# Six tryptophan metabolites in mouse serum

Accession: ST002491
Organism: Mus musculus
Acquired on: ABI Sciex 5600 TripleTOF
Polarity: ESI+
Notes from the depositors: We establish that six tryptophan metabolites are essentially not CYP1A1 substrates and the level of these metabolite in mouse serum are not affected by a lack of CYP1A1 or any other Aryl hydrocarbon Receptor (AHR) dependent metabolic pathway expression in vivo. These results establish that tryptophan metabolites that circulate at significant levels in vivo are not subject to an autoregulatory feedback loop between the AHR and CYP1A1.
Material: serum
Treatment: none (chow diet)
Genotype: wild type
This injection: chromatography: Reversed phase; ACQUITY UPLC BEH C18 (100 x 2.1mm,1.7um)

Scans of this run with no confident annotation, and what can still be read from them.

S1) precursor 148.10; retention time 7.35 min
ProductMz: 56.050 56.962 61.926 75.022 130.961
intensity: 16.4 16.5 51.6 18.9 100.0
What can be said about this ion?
Likely inorganic or metal-containing ion. This scan alone may not settle the call.

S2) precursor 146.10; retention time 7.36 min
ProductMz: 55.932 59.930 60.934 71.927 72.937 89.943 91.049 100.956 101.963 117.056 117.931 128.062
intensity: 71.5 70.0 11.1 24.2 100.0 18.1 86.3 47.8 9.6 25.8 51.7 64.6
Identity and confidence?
Likely inorganic or metal-containing ion. This scan alone may not settle the call.

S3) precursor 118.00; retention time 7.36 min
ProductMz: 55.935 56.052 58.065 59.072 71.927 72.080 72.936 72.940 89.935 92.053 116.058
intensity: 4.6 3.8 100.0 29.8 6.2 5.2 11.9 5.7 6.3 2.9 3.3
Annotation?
Likely inorganic or metal-containing ion. This scan alone may not settle the call.

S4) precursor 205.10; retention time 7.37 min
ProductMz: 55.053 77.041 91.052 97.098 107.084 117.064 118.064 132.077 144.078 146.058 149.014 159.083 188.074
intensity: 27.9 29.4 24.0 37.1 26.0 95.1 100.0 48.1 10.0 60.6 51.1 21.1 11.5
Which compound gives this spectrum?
Likely inorganic or metal-containing ion. This scan alone may not settle the call.

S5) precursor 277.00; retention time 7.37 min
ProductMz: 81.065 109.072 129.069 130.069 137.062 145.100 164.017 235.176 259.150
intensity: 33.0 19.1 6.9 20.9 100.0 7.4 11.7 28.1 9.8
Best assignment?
Likely inorganic or metal-containing ion. This scan alone may not settle the call.

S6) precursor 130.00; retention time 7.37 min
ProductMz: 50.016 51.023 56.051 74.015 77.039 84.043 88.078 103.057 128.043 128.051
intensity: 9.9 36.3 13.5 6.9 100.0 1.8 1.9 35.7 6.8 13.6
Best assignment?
Likely inorganic or metal-containing ion. This scan alone may not settle the call.

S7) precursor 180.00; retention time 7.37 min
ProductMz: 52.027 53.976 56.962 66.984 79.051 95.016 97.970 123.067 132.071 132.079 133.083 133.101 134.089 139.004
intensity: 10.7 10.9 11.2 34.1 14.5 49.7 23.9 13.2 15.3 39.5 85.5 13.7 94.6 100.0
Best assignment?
Reads as calcium adduct ion (CaC6H8N2S+).

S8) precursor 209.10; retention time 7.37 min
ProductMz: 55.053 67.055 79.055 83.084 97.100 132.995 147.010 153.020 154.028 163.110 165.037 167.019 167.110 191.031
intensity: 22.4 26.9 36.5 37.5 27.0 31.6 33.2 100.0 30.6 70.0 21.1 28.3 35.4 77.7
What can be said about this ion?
Likely inorganic or metal-containing ion. This scan alone may not settle the call.

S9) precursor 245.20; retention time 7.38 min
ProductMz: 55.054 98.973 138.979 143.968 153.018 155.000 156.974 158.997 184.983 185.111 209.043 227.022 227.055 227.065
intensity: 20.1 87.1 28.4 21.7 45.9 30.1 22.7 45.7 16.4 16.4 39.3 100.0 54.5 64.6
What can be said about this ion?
Likely inorganic or metal-containing ion. This scan alone may not settle the call.

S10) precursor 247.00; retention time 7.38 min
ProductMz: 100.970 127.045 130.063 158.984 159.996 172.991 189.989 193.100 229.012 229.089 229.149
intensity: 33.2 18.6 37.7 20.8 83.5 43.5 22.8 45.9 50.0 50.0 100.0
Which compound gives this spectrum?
Likely inorganic or metal-containing ion. This scan alone may not settle the call.

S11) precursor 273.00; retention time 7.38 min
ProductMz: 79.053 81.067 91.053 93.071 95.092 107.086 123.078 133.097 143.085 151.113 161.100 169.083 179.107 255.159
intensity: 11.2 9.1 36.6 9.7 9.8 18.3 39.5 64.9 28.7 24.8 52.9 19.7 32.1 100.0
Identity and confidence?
Formula: undetermined. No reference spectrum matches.

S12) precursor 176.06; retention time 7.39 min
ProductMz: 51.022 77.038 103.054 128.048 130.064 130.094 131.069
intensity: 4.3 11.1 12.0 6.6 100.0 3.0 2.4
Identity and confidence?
Likely inorganic or metal-containing ion. This scan alone may not settle the call.

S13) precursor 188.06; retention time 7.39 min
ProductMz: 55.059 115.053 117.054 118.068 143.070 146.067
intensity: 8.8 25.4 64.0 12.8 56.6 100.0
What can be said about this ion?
Likely inorganic or metal-containing ion. This scan alone may not settle the call.

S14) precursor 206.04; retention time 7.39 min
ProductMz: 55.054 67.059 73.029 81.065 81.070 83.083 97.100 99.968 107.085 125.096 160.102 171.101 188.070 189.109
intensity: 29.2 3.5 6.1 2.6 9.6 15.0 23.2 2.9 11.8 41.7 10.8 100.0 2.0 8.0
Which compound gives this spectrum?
Likely inorganic or metal-containing ion. This scan alone may not settle the call.

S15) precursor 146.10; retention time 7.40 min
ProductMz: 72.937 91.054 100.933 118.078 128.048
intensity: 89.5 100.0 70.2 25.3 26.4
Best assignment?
Likely inorganic or metal-containing ion. This scan alone may not settle the call.

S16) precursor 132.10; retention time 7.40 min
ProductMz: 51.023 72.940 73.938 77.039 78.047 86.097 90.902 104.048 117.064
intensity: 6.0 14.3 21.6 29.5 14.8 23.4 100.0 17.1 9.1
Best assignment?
Formula: undetermined. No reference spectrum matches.

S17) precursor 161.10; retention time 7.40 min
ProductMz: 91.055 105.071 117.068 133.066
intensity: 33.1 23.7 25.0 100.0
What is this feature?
Likely inorganic or metal-containing ion. This scan alone may not settle the call.

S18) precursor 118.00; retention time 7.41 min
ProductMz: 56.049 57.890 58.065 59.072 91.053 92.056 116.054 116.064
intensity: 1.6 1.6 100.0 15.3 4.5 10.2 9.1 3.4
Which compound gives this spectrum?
Likely inorganic or metal-containing ion. This scan alone may not settle the call.

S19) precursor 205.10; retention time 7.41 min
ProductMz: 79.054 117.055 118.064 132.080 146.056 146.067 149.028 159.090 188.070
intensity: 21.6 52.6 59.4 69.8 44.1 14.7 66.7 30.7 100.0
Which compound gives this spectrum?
Likely inorganic or metal-containing ion. This scan alone may not settle the call.

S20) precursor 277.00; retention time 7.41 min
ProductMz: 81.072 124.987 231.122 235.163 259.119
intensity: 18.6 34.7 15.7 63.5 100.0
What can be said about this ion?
Likely inorganic or metal-containing ion. This scan alone may not settle the call.

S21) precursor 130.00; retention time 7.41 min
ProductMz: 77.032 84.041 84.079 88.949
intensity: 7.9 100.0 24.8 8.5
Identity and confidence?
Likely inorganic or metal-containing ion. This scan alone may not settle the call.

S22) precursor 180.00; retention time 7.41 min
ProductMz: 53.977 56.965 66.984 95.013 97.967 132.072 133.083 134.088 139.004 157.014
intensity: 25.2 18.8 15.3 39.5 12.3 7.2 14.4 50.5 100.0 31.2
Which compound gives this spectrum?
Reads as calcium adduct ion (CaC6H8N2S+).

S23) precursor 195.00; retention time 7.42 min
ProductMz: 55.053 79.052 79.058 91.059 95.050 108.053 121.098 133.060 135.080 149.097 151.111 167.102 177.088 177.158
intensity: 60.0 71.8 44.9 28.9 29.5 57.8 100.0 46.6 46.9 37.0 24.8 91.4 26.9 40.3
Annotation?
Formula: undetermined. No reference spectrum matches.

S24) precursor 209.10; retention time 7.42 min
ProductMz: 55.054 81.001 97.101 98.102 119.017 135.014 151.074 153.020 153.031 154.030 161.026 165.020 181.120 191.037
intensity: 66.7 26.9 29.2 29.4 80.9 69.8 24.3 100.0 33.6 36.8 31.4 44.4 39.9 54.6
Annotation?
Likely inorganic or metal-containing ion. This scan alone may not settle the call.

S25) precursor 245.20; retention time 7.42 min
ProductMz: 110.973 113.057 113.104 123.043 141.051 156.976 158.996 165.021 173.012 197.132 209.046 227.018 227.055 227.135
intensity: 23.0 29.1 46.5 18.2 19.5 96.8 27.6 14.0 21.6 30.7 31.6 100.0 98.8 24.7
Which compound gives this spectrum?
Likely inorganic or metal-containing ion. This scan alone may not settle the call.

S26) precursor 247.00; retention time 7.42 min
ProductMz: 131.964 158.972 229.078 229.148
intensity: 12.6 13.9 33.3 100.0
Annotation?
Likely inorganic or metal-containing ion. This scan alone may not settle the call.

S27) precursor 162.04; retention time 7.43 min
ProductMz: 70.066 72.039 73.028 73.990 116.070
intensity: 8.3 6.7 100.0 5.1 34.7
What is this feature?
Small ions: 73.028 C3H5O2+. Formula: undetermined. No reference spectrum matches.

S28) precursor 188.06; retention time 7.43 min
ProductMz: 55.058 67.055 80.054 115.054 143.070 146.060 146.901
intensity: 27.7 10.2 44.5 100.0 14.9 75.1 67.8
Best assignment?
Likely inorganic or metal-containing ion. This scan alone may not settle the call.

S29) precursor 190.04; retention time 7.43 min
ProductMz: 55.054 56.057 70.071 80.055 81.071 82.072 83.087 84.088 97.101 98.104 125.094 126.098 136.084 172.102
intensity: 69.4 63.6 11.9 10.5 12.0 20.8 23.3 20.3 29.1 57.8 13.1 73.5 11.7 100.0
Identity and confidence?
Likely inorganic or metal-containing ion. This scan alone may not settle the call.
